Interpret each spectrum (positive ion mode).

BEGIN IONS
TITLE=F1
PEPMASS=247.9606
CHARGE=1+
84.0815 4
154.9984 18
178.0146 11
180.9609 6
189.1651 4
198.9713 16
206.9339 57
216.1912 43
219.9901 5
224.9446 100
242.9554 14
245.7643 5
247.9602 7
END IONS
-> Reads as inorganic or metal-containing ion. Retention 806 s. CE 35.

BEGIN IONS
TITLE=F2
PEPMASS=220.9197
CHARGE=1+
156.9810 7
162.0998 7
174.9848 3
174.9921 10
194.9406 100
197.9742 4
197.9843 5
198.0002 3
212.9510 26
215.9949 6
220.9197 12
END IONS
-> Reads as inorganic or metal-containing ion. The spectrum may be mixed. Retention 805 s. CE 35.

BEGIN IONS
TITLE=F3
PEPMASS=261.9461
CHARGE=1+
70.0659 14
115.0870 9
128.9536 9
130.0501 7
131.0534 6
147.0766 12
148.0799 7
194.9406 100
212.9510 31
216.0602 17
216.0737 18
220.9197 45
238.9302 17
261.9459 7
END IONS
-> Formula: undetermined. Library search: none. Retention 807 s. CE 35.

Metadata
Acquired on: Q Exactive
Run type: pooled QC
Method: HILIC positive mode DDA
Sample metadata: material: Marine particulate matter; chromatography: HILIC; SeQuant ZIC- pHILIC (150 x 2.1mm,5um)
Data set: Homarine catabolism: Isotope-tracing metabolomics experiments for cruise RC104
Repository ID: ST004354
